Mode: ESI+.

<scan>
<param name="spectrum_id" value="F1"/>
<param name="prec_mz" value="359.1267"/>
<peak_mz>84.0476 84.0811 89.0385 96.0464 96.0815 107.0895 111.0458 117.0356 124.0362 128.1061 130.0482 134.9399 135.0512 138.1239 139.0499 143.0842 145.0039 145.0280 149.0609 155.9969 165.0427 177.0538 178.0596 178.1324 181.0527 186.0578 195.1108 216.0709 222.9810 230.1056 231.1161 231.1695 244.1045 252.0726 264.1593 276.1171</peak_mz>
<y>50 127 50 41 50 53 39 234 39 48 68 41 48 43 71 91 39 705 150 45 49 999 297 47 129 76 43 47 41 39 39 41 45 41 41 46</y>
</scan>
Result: Low-mass fragments fit 139.0499 C6H7N2O2+, 89.0385 C7H5+, 84.0811 C5H10N+. RT 2.9 min.

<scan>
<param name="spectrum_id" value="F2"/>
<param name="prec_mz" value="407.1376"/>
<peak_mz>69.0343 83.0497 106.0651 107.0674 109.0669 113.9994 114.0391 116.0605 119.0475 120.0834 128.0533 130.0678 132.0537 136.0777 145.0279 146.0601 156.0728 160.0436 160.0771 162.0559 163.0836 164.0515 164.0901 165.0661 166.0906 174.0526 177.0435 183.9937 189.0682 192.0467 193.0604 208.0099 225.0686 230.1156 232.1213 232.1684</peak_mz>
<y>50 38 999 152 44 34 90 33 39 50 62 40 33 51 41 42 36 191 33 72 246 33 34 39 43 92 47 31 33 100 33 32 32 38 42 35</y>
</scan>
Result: Peaks explained: 192.0467 C10H10NOS+, 106.0651 C7H8N+. Tentatively CNC(=O)NC(C(=O)NC1C(=O)N2C1SC(C)(C)C2C(=O)O)c1ccccc1 or a related isomer (C18H22N4O5S, [M+H]+). Likely class: Peptidomimetics. RT 3.4 min.
Candidates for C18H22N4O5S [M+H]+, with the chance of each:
CC1(C)SC2C(NC(=O)C(NC(=O)CN)c3ccccc3)C(=O)N2C1C(=O)O, p=30%
CNC(=O)NC(C(=O)NC1C(=O)N2C1SC(C)(C)C2C(=O)O)c1ccccc1, p=11%
not listed, p=59%

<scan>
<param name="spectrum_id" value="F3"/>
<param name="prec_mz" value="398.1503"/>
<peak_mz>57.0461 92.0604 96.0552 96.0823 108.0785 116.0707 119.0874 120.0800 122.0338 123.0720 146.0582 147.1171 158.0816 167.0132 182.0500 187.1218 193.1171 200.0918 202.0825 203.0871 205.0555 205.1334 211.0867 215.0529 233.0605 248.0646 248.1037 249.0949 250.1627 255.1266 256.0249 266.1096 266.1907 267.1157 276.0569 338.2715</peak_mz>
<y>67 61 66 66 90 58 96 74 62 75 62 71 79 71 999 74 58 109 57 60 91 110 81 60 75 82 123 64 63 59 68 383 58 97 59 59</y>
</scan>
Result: Precursor loses C5H8O4 to 266.1096. Low-mass fragments fit 158.0816 C7H12NO3+, 147.1171 C11H15+, 120.0800 C8H10N+, 116.0707 C5H10NO2+, 96.0552 C4H6N3+. RT 3.8 min.

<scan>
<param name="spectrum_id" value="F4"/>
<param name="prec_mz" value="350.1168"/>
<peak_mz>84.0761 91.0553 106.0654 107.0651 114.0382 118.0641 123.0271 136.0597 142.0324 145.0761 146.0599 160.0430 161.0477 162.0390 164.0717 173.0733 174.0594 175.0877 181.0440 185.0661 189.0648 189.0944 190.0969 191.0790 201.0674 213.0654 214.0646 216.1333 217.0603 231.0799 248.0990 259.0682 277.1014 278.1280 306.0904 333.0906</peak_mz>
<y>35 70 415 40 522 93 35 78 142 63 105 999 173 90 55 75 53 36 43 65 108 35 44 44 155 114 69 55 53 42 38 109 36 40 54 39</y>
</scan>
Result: Peaks explained: 213.0654 C12H9N2O2+, 189.0648 C10H9N2O2+, 160.0430 C6H10NO2S+, 146.0599 C9H8NO+, 142.0324 C6H8NOS+, 106.0654 C7H8N+. Likely Ampicillin, CC1(C)SC2C(NC(=O)C(N)c3ccccc3)C(=O)N2C1C(=O)O or a close isomer (C16H19N3O4S, [M+H]+). Likely class: Lactams. RT 4.5 min.
Candidates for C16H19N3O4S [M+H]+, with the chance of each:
Ampicillin, CC1(C)SC2C(NC(=O)C(N)c3ccccc3)C(=O)N2C1C(=O)O, p=87%
not listed, p=13%

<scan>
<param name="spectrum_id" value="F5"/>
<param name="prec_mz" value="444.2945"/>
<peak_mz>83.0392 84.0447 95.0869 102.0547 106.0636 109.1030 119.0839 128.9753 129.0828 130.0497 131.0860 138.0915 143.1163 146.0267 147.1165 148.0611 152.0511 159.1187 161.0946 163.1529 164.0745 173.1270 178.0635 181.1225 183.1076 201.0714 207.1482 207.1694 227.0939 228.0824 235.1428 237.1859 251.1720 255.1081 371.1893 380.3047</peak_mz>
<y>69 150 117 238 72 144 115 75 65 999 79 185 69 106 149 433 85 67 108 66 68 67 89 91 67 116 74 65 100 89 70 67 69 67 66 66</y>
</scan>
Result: Main product ions: 148.0611 C5H10NO4+, 130.0497 C5H8NO3+. Ion C23H42NO7+, likely [M+H]+ of C23H41NO7; structure open. Likely class: Carboxylic acids and derivatives. RT 5.2 min.
Candidates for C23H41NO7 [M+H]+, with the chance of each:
2-(17-carboxyheptadecanoylamino)pentanedioic acid, O=C(O)CCCCCCCCCCCCCCCCC(=O)NC(CCC(=O)O)C(=O)O, p=44%
CC(C)(C)OC(=O)CCCCCCCCCCCCC(=O)NC(CCC(=O)O)C(=O)O, p=14%
not listed, p=42%

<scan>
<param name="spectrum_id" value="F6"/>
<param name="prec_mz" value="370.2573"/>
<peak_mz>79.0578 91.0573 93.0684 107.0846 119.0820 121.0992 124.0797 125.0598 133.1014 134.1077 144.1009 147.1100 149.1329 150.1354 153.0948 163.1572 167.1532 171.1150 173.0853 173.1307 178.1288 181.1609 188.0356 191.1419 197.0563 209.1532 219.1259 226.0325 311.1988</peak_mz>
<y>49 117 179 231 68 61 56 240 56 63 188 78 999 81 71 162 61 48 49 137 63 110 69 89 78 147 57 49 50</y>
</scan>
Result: Tentative composition C20H36NO5+. RT 5.2 min.

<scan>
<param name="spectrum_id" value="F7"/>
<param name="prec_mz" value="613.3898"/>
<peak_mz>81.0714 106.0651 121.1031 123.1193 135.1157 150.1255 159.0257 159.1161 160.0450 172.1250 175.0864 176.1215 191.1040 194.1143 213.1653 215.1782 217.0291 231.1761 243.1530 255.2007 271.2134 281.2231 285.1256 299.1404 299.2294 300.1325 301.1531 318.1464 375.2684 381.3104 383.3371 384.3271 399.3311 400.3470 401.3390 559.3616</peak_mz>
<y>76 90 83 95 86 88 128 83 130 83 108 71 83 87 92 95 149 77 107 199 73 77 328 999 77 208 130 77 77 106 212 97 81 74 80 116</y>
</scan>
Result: Low-mass fragments fit 159.1161 C12H15+, 106.0651 C7H8N+. RT 5.7 min.

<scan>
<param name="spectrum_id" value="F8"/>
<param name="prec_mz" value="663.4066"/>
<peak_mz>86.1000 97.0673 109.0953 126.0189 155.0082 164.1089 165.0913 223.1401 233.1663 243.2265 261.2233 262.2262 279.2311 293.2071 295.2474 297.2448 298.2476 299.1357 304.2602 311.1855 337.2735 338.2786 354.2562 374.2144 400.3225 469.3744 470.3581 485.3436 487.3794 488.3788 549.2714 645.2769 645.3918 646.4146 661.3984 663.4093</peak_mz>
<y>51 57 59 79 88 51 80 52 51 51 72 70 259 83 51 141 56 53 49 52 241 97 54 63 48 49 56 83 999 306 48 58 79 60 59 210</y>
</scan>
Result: Tentative composition C35H60NaO10+. RT 6.2 min.

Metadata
Organism: Mus musculus
Instrument: maXis
Study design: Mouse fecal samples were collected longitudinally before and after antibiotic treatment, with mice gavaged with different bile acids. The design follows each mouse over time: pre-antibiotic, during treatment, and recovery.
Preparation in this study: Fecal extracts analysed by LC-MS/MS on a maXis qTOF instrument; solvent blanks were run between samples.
Run details: material: feces; method: maXis qTOF, LC-MS/MS; treatment: antibiotics (ampicillin, vancomycin, neomycin, metronidazole) and bile acid gavage; time: week 2, t=0
Title: Antibiotic Mice Gavage Fecal Longitudinal Study
Accession: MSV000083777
